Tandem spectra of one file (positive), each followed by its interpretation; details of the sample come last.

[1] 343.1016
95.051 <63>,
163.076 <75> [C10H11O2+],
181.049 <999> [C9H9O4+],
182.045 <62>,
185.167 <99>,
199.064 <169>,
211.076 <67> [C14H11O2+],
213.161 <87>,
325.098 <201>,
341.188 <89>
Annotation: Ion formula probably C15H19O9+. Elutes at 168 s.

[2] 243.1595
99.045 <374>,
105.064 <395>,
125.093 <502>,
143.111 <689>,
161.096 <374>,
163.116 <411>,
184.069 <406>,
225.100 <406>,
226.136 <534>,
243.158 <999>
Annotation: Formula: undetermined. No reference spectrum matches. Elutes at 173 s.

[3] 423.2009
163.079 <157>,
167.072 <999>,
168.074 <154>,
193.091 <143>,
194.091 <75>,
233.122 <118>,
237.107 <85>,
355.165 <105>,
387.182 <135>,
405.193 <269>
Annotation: Ion formula probably C22H31O8+. A better scan would help confirm this. Elutes at 180 s.

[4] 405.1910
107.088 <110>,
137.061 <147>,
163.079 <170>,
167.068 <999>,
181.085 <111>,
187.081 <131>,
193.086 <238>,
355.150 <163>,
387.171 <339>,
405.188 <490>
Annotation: The ion is C22H29O7+. A better scan would help confirm this. Much of the strong signal is not assigned to this ion. Elutes at 181 s.

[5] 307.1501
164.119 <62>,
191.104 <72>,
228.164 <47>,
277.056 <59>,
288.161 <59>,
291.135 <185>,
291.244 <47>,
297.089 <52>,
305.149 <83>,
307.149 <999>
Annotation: Ion formula probably C15H24NaO5+. A better scan would help confirm this. Elutes at 188 s.

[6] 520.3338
89.060 <36> [C4H9O2+ (piece *CCOCCO)],
133.086 <126> [C6H13O3+ (piece *CCOCCOCCO)],
177.112 <103> [C8H17O4+ (piece *CCOCCOCCOCCO)],
219.102 <61> [C13H15O3+],
221.136 <23>,
265.161 <24>,
503.308 <616> [C22H47O12+ loss of NH3],
504.312 <149>,
505.312 <49>,
520.335 <999> [precursor]
Annotation: [M+NH4]+ of C22H46O12, probably undecaethylene glycol, OCCOCCOCCOCCOCCOCCOCCOCCOCCOCCOCCO. Elutes at 165 s.
Candidates for C22H46O12 [M+NH4]+, with the chance of each: undecaethylene glycol, OCCOCCOCCOCCOCCOCCOCCOCCOCCOCCOCCO 0.85; none of these 0.15

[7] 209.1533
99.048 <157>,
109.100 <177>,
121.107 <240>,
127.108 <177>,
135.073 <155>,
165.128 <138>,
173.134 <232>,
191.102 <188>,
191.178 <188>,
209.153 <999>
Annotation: The ion is C13H21O2+. A better scan would help confirm this. Elutes at 177 s.

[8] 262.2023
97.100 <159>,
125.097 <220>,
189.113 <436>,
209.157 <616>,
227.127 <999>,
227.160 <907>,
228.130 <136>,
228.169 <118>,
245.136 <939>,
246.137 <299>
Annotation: Ion formula probably C13H28NO4+. A better scan would help confirm this. Much of the strong signal is not assigned to this ion. Elutes at 179 s.

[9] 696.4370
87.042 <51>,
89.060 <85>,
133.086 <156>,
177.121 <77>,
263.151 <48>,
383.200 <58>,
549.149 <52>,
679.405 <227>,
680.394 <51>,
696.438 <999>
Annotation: Ion formula probably C30H66NO16+. A better scan would help confirm this. Elutes at 185 s.

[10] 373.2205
109.102 <85> [C8H13+],
133.086 <216> [C6H13O3+],
135.118 <105> [C10H15+],
149.131 <46>,
175.149 <83> [C13H19+],
193.157 <207>,
211.168 <999> [C13H23O2+],
212.173 <128>,
283.183 <60>,
340.700 <46>
Annotation: C19H33O7+; most likely C19H32O7 as [M+H]+. No structure assigned. A better scan would help confirm this. Elutes at 188 s.

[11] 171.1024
79.056 <74>,
97.102 <685> [C7H13+ loss of C2H2O3],
101.059 <75> [C5H9O2+ loss of C4H6O],
107.084 <172>,
125.097 <999> [C8H13O+ loss of CH2O2],
126.102 <124>,
135.078 <65>,
153.093 <118>,
155.105 <124>,
171.105 <157>
Annotation: C9H15O3+; most likely C9H14O3 as [M+H]+. No structure assigned. A better scan would help confirm this. Elutes at 186 s.

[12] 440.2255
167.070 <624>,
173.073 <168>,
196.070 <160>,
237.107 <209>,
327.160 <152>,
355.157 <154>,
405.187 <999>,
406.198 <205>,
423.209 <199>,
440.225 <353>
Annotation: The ion is C22H34NO8+. A better scan would help confirm this. Elutes at 189 s.

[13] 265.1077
173.060 <332> [C11H9O2+ loss of C3H8O3],
190.060 <139>,
203.074 <52>,
205.086 <999> [C12H13O3+ loss of C2H4O2],
206.090 <158>,
217.083 <158>,
223.098 <173> [C12H15O4+ loss of C2H2O],
235.096 <248> [C13H15O4+ loss of CH2O],
247.096 <55> [C14H15O4+ loss of H2O],
265.107 <216> [precursor]
Annotation: The ion is C14H17O5+. A better scan would help confirm this. Elutes at 184 s.

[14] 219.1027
159.082 <82> [C11H11O+ loss of C2H4O2],
169.064 <75> [C12H9O+ loss of CH6O2],
173.084 <61>,
174.067 <280>,
175.073 <79>,
186.069 <117>,
189.089 <320>,
191.108 <61>,
201.090 <230> [C13H13O2+ loss of H2O],
219.101 <999> [precursor]
Annotation: C13H15O3+; most likely C13H16O4 as [M+H-H2O]+. No structure assigned. A better scan would help confirm this. Elutes at 164 s.
Candidates for C13H16O4 [M+H-H2O]+, with the chance of each: COc1cc(C2OCC3COCC32)ccc1O 0.08; CC(=O)c1ccc2c(c1)C(O)C(C(C)(C)O)O2 0.03; none of these 0.89

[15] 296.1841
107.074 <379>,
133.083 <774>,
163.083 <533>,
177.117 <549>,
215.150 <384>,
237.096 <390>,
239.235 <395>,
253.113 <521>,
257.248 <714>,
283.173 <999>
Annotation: Ion formula probably C16H26NO4+. A better scan would help confirm this. Much of the strong signal is not assigned to this ion. Elutes at 177 s.

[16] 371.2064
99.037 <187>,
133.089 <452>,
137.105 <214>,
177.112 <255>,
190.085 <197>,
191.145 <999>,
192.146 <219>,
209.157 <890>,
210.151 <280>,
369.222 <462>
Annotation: The ion is C19H31O7+. A better scan would help confirm this. Much of the strong signal is not assigned to this ion. Elutes at 182 s.

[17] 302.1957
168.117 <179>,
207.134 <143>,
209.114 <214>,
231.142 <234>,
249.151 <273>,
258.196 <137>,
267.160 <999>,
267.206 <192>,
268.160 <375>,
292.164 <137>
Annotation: The ion is C15H28NO5+. Much of the strong signal is not assigned to this ion. Elutes at 189 s.

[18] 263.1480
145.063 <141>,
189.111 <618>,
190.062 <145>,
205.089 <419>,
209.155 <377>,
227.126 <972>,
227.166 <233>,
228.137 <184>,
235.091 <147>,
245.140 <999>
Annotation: The ion is C12H23O6+. A better scan would help confirm this. Elutes at 181 s.

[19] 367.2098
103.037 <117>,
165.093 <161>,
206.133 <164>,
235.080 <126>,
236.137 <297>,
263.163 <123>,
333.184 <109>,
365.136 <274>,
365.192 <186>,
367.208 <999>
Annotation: Ion formula probably C18H32NaO6+. A better scan would help confirm this. Elutes at 183 s.

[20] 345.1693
133.067 <168>,
137.059 <999> [C8H9O2+],
141.093 <151>,
163.075 <525> [C10H11O2+],
165.088 <135>,
177.087 <101>,
181.052 <415>,
203.104 <98>,
295.132 <376> [C19H19O3+ loss of CH6O2],
327.156 <374>
Annotation: C20H25O5+; most likely C20H24O5 as [M+H]+. No structure assigned. Elutes at 178 s.
Candidates, with the chance of each: Secoisolariciresinol, COc1cc(CC(CO)C(CO)Cc2ccc(O)c(OC)c2)ccc1O as [M+H-H2O]+ 0.10; 3,4-Divanillyltetrahydrofuran, COc1cc(CC2COCC2Cc2ccc(O)c(OC)c2)ccc1O as [M+H]+ 0.09; none of these 0.81

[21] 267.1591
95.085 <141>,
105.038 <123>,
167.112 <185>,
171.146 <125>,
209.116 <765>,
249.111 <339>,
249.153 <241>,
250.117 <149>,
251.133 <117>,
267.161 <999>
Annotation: C15H23O4+; most likely C15H22O4 as [M+H]+. No structure assigned. Elutes at 188 s.

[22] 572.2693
167.069 <703> [C9H11O3+],
168.077 <216>,
181.051 <401> [C9H9O4+],
193.085 <203> [C11H13O3+],
221.117 <155> [C13H17O3+],
307.151 <182>,
309.149 <225> [C20H21O3+],
405.192 <583> [C22H29O7+],
423.198 <999> [C22H31O8+],
424.211 <236> [C25H30NO5+]
Annotation: Ion formula probably C27H42NO12+. Elutes at 179 s.

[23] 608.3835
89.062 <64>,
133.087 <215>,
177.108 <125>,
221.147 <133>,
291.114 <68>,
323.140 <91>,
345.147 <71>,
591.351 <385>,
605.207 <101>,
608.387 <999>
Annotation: The ion is C26H58NO14+. A better scan would help confirm this. Elutes at 166 s.

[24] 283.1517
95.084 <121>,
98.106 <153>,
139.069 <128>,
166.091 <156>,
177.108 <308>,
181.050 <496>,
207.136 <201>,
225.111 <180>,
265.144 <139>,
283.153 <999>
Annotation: Ion formula probably C15H23O5+. A better scan would help confirm this. Elutes at 172 s.

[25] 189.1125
97.102 <13> [C7H13+ loss of C2H4O4],
98.106 <16>,
99.078 <14>,
107.086 <27> [C8H11+ loss of CH6O4],
125.096 <146> [C8H13O+ loss of CH2O2 + H2O],
126.103 <25>,
153.096 <15>,
171.101 <164> [C9H15O3+ loss of H2O],
175.037 <14>,
189.113 <999> [precursor]
Annotation: [M+H]+ of C9H16O4; best candidate, uncertain: Azelaic acid, O=C(O)CCCCCCCC(=O)O. A better scan would help confirm this. Elutes at 185 s.
Candidates for C9H16O4 [M+H]+, with the chance of each: Azelaic acid, O=C(O)CCCCCCCC(=O)O 0.66; none of these 0.34

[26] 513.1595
151.037 <110>,
181.049 <999> [C9H9O4+],
182.054 <152>,
199.060 <151> [C9H11O5+],
253.075 <91>,
281.147 <70>,
325.085 <86>,
343.103 <221> [C15H19O9+],
346.101 <72>,
478.275 <72>
Annotation: C23H29O13+; most likely C23H28O13 as [M+H]+. No structure assigned. A better scan would help confirm this. Elutes at 172 s.
Candidates for C23H28O13 [M+H]+, with the chance of each: COc1cc(C(=O)OCC2OC(Oc3cc(O)c(OC)c(OC)c3)C(O)C(O)C2O)cc(OC)c1O 0.14; COc1cc(O)cc(OC)c1OC1OC(COC(=O)c2c(OC)cc(O)cc2OC)C(O)C(O)C1O 0.12; COc1cc(C(=O)OCC2OC(Oc3c(OC)cc(O)cc3OC)C(O)C(O)C2O)cc(OC)c1O 0.03; none of these 0.71

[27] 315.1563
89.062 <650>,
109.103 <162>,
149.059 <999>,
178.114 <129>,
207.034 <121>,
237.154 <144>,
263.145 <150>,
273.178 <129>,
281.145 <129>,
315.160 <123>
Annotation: Ion formula probably C19H23O4+. A better scan would help confirm this. Much of the strong signal is not assigned to this ion. Elutes at 177 s.

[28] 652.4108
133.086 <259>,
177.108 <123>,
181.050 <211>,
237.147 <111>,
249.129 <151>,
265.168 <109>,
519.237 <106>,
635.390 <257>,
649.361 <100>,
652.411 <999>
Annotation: Ion formula probably C28H62NO15+. Elutes at 171 s.

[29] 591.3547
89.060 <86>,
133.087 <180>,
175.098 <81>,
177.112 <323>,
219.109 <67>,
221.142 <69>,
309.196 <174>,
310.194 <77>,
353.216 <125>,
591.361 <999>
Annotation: [M+H]+ of C26H54O14, probably HO-PEG13-OH, OCCOCCOCCOCCOCCOCCOCCOCCOCCOCCOCCOCCOCCO. Elutes at 176 s.

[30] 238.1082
95.091 <68>,
120.080 <245> [C8H10N+],
133.086 <54> [C6H13O3+],
163.076 <62> [C10H11O2+ loss of C2H5NO2],
166.086 <249> [C9H12NO2+ loss of C3H4O2],
177.087 <52>,
192.103 <999> [C11H14NO2+ loss of CH2O2],
193.106 <132>,
220.108 <282>,
238.109 <724> [precursor]
Annotation: C12H16NO4+; most likely C12H15NO4 as [M+H]+. No structure assigned. A better scan would help confirm this. Elutes at 168 s.
Candidates for C12H15NO4 [M+H]+, with the chance of each: N-lactoyl-phenylalanine, CC(O)C(=O)NC(Cc1ccccc1)C(=O)O 0.29; 3-hydroxypropionyl phenylalanine, O=C(CCO)NC(Cc1ccccc1)C(=O)O 0.05; none of these 0.66

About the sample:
Sample origin: Homo sapiens
Mass spectrometer: maXis
Study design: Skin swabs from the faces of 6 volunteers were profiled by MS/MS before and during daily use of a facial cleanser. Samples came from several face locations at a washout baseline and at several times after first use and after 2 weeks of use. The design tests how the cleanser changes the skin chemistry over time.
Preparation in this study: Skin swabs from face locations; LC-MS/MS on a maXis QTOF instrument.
Sample: material: facial skin swab; treatment: Colgate facial cleanser; time: day 14, 24 hours after use
Data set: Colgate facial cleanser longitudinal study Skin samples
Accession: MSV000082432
